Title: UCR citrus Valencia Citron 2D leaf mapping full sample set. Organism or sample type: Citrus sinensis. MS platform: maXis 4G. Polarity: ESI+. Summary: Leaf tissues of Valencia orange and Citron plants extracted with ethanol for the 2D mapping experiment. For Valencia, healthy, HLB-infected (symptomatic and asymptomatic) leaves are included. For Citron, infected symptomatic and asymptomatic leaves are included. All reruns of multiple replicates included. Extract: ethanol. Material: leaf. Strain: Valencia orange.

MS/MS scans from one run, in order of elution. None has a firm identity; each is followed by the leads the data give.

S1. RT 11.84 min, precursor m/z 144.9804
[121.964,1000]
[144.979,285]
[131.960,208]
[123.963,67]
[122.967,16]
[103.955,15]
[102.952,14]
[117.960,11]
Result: Reads as inorganic or metal-containing ion. (p = 0.80)

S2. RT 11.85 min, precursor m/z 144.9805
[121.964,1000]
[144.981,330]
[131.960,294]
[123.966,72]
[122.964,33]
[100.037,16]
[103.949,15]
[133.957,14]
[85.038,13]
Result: Tentative composition C2H7ClO3P+. This scan alone may not settle the call. Some main peaks are unassigned, so the spectrum may be mixed.

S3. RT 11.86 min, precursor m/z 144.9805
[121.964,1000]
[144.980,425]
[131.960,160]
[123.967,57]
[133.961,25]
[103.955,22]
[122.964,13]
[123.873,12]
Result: Tentative composition C2H7ClO3P+. This scan alone may not settle the call. Some main peaks are unassigned, so the spectrum may be mixed.

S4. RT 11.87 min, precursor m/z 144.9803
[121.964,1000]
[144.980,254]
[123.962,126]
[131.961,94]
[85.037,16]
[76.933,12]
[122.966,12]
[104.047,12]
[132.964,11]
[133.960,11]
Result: Reads as inorganic or metal-containing ion. (p = 0.80)

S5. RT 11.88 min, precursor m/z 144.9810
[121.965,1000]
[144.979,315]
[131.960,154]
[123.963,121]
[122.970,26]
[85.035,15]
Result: Reads as inorganic or metal-containing ion. (p = 0.80)

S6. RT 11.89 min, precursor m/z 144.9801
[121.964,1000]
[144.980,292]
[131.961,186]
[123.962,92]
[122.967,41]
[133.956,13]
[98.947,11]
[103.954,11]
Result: Tentative composition C2H7ClO3P+. This scan alone may not settle the call. Some main peaks are unassigned, so the spectrum may be mixed.

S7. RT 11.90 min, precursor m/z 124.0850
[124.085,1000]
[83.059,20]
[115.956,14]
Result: Ion C4H11N3Na+, likely [M+Na]+ of C4H11N3; structure open. (p = 0.75).
Fragment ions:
- 83.059 C2H8N2Na+
- 124.085 C4H11N3Na+ (precursor)

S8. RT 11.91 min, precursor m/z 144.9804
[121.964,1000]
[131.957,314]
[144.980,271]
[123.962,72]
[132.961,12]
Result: Tentative composition C2H7ClO3P+. This scan alone may not settle the call. Some main peaks are unassigned, so the spectrum may be mixed.
